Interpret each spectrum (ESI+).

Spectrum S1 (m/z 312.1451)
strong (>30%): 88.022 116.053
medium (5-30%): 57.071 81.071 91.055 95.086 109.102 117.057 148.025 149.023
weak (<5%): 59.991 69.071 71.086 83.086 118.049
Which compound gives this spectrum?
Fragments with one fitting formula: 109.102 C8H13+, 95.086 C7H11+, 91.055 C7H7+, 81.071 C6H9+. Often a marker: 91.055 (benzyl or tropylium); isomers are possible. tR 27.4 min.

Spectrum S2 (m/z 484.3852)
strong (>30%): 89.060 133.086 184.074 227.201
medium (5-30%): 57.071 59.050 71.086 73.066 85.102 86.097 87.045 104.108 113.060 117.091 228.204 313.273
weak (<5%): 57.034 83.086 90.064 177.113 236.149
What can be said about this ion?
Fragments with one fitting formula: 117.091 C6H13O2+, 113.060 C6H9O2+, 104.108 C5H14NO+, 89.060 C4H9O2+, 87.045 C4H7O2+, 86.097 C5H12N+, 85.102 C6H13+, 73.066 C4H9O+, 71.086 C5H11+. Often a marker: 104.108 (choline), 89.060 (polyethylene glycol unit); isomers are possible. tR 27.4 min.

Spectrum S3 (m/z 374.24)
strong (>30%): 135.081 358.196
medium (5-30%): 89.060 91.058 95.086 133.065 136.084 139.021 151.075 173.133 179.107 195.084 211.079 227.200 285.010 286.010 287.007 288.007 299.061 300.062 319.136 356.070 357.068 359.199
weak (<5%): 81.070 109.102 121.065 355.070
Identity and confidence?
Fragments with one fitting formula: 95.086 C7H11+, 89.060 C4H9O2+. tR 27.4 min.

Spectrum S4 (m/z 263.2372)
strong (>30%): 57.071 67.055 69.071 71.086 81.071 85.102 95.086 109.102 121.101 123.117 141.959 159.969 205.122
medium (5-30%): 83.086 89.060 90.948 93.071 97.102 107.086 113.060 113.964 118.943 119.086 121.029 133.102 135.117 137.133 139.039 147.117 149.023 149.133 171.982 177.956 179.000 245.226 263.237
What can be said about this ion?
Fragments with one fitting formula: 149.133 C11H17+, 147.117 C11H15+, 137.133 C10H17+, 135.117 C10H15+, 123.117 C9H15+, 121.101 C9H13+, 119.086 C9H11+, 109.102 C8H13+, 107.086 C8H11+, 97.102 C7H13+, 95.086 C7H11+, 93.071 C7H9+, 85.102 C6H13+, 83.086 C6H11+, 81.071 C6H9+, 71.086 C5H11+, 69.071 C5H9+, 67.055 C5H7+. tR 27.4 min.

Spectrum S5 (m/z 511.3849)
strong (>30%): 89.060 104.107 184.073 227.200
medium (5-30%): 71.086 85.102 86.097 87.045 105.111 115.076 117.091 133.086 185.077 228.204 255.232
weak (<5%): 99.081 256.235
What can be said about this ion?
Fragments with one fitting formula: 117.091 C6H13O2+, 115.076 C6H11O2+, 104.107 C5H14NO+, 89.060 C4H9O2+, 87.045 C4H7O2+, 86.097 C5H12N+, 85.102 C6H13+, 71.086 C5H11+. Often a marker: 104.107 (choline), 89.060 (polyethylene glycol unit); isomers are possible. tR 27.4 min.

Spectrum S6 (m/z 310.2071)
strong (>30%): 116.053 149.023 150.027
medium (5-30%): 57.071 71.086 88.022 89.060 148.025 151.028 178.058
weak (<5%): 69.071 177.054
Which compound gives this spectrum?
Fragments with one fitting formula: 89.060 C4H9O2+, 71.086 C5H11+. tR 27.4 min.

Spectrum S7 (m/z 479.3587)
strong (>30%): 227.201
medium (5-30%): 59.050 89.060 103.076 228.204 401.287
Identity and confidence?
Fragments with one fitting formula: 103.076 C5H11O2+, 89.060 C4H9O2+, 59.050 C3H7O+. tR 27.4 min.

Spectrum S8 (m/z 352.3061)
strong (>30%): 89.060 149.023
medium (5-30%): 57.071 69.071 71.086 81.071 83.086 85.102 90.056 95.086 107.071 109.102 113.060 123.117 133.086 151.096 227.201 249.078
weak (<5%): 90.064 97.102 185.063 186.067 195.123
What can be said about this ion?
Fragments with one fitting formula: 123.117 C9H15+, 113.060 C6H9O2+, 109.102 C8H13+, 107.071 C4H11O3+, 95.086 C7H11+, 90.056 C3H8NO2+, 89.060 C4H9O2+, 85.102 C6H13+, 83.086 C6H11+, 81.071 C6H9+, 71.086 C5H11+, 69.071 C5H9+. Often a marker: 89.060 (polyethylene glycol unit); isomers are possible. tR 27.4 min.

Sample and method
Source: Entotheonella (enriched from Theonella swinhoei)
Mass spectrometer: Q Exactive
Study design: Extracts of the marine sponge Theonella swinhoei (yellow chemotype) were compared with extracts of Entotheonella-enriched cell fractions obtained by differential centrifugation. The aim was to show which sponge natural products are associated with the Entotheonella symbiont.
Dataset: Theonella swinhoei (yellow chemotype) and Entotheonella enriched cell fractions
